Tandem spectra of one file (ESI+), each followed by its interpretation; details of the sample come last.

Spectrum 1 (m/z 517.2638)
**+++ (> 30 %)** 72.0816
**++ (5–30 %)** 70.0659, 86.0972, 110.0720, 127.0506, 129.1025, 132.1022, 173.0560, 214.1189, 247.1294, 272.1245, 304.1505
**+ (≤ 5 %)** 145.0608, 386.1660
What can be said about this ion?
Likely formula C21H36N6O9 ([M+H]+, ion C21H37N6O9+). RT = 3.5 min.
Peak formulas, by exact mass: m/z 70.0659 C4H8N+; m/z 72.0816 C4H10N+; m/z 86.0972 C5H12N+; m/z 110.0720 C5H8N3+; m/z 127.0506 C5H7N2O2+; m/z 129.1025 C6H13N2O+; m/z 132.1022 C6H14NO2+; m/z 145.0608 C5H9N2O3+; m/z 173.0560 C6H9N2O4+; m/z 214.1189 C9H16N3O3+; m/z 247.1294 C10H19N2O5+; m/z 272.1245 C11H18N3O5+; m/z 304.1505 C12H22N3O6+

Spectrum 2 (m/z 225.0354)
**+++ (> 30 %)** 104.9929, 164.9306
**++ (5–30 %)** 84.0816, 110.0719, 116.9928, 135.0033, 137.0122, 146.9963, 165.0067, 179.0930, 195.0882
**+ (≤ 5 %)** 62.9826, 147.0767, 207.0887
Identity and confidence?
Not annotated. RT = 0.6 min

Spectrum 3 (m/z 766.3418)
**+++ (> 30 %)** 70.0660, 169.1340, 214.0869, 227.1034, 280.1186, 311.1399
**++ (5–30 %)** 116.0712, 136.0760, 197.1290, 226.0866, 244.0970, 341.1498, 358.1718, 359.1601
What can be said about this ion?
By mass alone: 169.1340 C9H17N2O+, 136.0760 C8H10NO+, 116.0712 C5H10NO2+. RT = 3.8 min

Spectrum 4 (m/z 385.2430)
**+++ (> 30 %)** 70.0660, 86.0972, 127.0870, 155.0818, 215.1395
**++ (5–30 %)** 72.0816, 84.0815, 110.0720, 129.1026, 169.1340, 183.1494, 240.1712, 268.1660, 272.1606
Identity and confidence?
By mass alone: 169.1340 C9H17N2O+, 155.0818 C7H11N2O2+, 129.1026 C6H13N2O+, 127.0870 C6H11N2O+, 110.0720 C5H8N3+, 86.0972 C5H12N+, 84.0815 C5H10N+. Commonly read as 86.0972 (leucine or isoleucine immonium), though other structures fit. RT = 2.7 min

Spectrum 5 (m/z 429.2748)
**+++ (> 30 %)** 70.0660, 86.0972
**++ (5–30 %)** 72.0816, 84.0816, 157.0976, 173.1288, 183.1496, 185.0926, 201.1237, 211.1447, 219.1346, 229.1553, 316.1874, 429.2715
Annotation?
By mass alone: 173.1288 C8H17N2O2+, 157.0976 C7H13N2O2+, 86.0972 C5H12N+, 84.0816 C5H10N+. Commonly read as 86.0972 (leucine or isoleucine immonium), though other structures fit. RT = 4.5 min

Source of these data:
MS platform: Q Exactive
Sample: run type: medium control; method: C18 reverse phase, positive ESI, Q Exactive; time: 18 h; extract: methanol-water 1:1; treatment: chemical mixture added
Dataset: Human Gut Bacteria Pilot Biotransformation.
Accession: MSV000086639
